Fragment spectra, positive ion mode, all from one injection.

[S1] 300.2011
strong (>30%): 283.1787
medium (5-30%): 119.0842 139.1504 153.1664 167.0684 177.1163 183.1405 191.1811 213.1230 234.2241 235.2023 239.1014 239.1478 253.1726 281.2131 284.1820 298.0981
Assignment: Tentative composition C12H30NO7+. This ion alone may not settle the call. RT = 2.0 min

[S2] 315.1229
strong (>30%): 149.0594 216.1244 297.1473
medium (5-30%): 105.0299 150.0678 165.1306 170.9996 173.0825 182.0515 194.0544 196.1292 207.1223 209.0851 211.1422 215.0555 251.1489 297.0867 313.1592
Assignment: Ion formula C18H19O5+; adduct and structure open. A better scan would help confirm this. Some main peaks are unassigned, so the spectrum may be mixed. RT = 2.0 min

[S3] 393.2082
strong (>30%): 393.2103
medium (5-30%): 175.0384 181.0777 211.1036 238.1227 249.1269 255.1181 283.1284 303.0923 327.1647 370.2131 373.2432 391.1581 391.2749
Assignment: Tentative composition C16H34NaO9+. This ion alone may not settle the call. Some main peaks are unassigned, so the spectrum may be mixed. RT = 1.9 min

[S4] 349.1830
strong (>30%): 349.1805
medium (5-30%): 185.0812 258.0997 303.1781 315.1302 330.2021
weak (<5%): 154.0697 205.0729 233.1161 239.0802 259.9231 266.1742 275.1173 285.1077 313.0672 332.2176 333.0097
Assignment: Tentative composition C18H23F2N4O+. A better scan would help confirm this. RT = 2.0 min

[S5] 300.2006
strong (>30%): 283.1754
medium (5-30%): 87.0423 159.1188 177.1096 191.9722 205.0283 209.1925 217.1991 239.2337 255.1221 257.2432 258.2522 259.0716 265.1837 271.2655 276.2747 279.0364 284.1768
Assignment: Tentative composition C12H30NO7+. This ion alone may not settle the call. Estimated probability 0.74. RT = 2.1 min.
Peaks: 283.1754 C12H27O7+ (NH3 lost)

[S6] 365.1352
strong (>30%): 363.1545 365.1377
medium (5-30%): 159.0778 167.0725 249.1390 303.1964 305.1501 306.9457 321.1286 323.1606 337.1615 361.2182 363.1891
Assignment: Tentative composition C20H22NaO5+. This ion alone may not settle the call. RT = 2.1 min

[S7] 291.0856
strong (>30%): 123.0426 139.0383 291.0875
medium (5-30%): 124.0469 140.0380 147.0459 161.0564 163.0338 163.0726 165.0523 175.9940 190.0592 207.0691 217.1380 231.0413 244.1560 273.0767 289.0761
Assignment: Ion formula C15H15O6+; adduct and structure open. A better scan would help confirm this. RT = 1.9 min

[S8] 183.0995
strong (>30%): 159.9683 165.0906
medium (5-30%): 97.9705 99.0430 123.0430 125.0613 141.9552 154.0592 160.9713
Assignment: Ion formula C10H15O3+; adduct and structure open. A better scan would help confirm this. Some main peaks are unassigned, so the spectrum may be mixed. RT = 1.9 min

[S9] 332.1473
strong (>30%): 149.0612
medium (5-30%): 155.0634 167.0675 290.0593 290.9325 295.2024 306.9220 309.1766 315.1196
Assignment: Ion formula C18H22NO5+; adduct and structure open. A better scan would help confirm this. RT = 1.6 min

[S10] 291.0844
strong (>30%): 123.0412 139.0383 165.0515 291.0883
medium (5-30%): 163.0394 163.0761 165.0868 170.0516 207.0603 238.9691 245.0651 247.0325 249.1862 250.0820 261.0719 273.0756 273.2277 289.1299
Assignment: Ion formula C15H15O6+; adduct and structure open. A better scan would help confirm this. RT = 1.9 min

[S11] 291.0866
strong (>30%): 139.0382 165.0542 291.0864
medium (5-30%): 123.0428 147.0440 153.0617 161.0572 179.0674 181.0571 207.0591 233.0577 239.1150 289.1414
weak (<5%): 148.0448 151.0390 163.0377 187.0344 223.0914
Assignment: Ion formula C15H15O6+; adduct and structure open. A better scan would help confirm this. Estimated probability 0.98. RT = 2.0 min.
Ranked candidates for C15H14O6 [M+H]+: 0.23 epicatechin, Oc1cc(O)c2c(c1)OC(c1ccc(O)c(O)c1)C(O)C2 | 0.06 3`,4,4`,5,7-Pentahydroxyflavan, Oc1cc(O)c2c(c1)OC(c1ccc(O)c(O)c1)CC2O | 0.05 2-(2,3-dihydroxyphenyl)-3,4-dihydro-2H-chromene-3,5,7-triol, Oc1cc(O)c2c(c1)OC(c1cccc(O)c1O)C(O)C2 | 0.66 not listed
Peaks: 123.0428 C7H7O2+ (C8H8O4 lost) | 139.0382 C7H7O3+ (C8H8O3 lost) | 147.0440 C9H7O2+ (C6H8O4 lost) | 151.0390 C8H7O3+ (C7H8O3 lost) | 163.0377 C9H7O3+ (C6H8O3 lost) | 165.0542 C9H9O3+ (C6H6O3 lost) | 291.0864 C15H15O6+ precursor

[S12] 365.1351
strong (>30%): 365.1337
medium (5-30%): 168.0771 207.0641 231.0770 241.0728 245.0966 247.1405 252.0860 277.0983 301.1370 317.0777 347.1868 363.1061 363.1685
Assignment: Tentative composition C20H22NaO5+. This ion alone may not settle the call. RT = 2.0 min

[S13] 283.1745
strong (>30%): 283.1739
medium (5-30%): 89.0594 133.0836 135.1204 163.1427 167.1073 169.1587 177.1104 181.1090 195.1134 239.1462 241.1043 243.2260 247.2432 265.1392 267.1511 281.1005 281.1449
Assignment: C12H27O7+; most likely C12H26O7 as [M+H]+. No structure assigned. RT = 2.1 min

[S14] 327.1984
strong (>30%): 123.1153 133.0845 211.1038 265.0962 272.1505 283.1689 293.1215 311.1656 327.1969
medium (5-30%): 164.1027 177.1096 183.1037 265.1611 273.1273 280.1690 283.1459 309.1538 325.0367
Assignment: Tentative composition C14H31O8+. A better scan would help confirm this. Some main peaks are unassigned, so the spectrum may be mixed. RT = 2.1 min

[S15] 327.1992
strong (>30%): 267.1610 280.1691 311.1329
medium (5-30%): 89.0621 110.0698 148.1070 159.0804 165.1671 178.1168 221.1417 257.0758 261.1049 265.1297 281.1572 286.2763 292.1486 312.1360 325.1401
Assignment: Ion formula C14H31O8+; adduct and structure open. A better scan would help confirm this. Some main peaks are unassigned, so the spectrum may be mixed. RT = 2.1 min

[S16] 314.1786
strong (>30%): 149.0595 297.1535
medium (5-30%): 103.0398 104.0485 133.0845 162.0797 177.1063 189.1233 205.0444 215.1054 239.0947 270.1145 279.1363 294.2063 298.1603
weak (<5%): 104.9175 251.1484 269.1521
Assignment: C12H28NO8+; most likely C12H24O8 as [M+NH4]+. No structure assigned. A better scan would help confirm this. Estimated probability 0.90. RT = 2.1 min.
Peaks: 103.0398 C4H7O3+ | 133.0845 C6H13O3+ (C6H15NO5 lost) | 149.0595 C9H9O2+ (C3H19NO6 lost) | 251.1484 C11H23O6+ (CH5NO2 lost) | 297.1535 C12H25O8+ (NH3 lost)

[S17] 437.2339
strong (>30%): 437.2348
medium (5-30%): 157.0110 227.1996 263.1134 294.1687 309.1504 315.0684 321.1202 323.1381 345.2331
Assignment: Tentative composition C18H38NaO10+. This ion alone may not settle the call. RT = 1.9 min

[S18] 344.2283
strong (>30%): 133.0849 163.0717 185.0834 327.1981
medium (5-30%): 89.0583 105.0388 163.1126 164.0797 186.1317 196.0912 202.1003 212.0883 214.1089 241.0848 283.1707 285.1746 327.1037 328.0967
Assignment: Tentative composition C14H34NO8+. A better scan would help confirm this. RT = 2.1 min

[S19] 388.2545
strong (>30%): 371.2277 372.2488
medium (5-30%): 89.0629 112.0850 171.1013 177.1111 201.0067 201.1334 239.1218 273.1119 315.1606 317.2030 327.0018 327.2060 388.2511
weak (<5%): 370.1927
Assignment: Tentative composition C20H35N3NaO3+. A better scan would help confirm this. Estimated probability 0.79. RT = 2.1 min.
Ranked candidates for C20H35N3O3 [M+Na]+: 0.12 CCOC(=O)N1CCCC(N2CCC(C(=O)NC3(C)CCC3)CC2)CC1 | 0.04 C14:0 N-Acyl Histidine, CCCCCCCCCCCCCC(=O)NC(Cc1cnc[nH]1)C(=O)O | 0.84 not listed
Peaks: 112.0850 C3H11N3Na+ | 171.1013 C9H15O3+ | 327.2060 C18H28N2NaO2+ (C2H7NO lost) | 371.2277 C20H32N2NaO3+ (NH3 lost)

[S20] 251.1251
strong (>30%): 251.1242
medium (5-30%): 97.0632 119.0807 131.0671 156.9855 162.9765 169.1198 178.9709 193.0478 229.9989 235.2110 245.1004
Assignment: Tentative composition C12H20NaO4+. A better scan would help confirm this. RT = 2.1 min

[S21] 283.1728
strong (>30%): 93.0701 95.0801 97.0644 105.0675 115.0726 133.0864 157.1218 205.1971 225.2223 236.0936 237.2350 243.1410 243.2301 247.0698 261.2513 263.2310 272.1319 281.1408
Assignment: Tentative composition C12H27O7+. A better scan would help confirm this. RT = 2.0 min

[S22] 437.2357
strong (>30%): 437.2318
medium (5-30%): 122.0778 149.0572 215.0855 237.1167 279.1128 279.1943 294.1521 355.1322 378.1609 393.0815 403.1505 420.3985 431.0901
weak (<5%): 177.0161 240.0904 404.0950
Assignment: Tentative composition C18H38NaO10+. This ion alone may not settle the call. RT = 2.1 min

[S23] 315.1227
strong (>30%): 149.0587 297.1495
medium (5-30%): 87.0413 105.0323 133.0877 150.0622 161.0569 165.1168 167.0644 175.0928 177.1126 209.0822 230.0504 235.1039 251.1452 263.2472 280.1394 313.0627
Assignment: Tentative composition C18H19O5+. Some main peaks are unassigned, so the spectrum may be mixed. RT = 2.0 min

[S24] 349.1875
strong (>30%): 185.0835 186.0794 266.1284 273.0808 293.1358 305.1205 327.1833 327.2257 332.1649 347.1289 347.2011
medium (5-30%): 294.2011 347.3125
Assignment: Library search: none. Candidate ion formulas, none certain: C22H25N2O2+ (39% of fragment height). RT = 1.9 min

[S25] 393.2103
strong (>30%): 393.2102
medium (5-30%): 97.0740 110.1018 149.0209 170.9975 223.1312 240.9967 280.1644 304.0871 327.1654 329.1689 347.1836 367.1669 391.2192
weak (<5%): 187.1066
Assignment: Tentative composition C16H34NaO9+. This ion alone may not settle the call. RT = 1.9 min

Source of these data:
Source: Homo sapiens
Mass spectrometer: maXis
Preparation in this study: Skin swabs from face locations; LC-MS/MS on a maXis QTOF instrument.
Sample: treatment: Colgate facial cleanser; time: day 1, 0 hours after first use; material: facial skin swab
Data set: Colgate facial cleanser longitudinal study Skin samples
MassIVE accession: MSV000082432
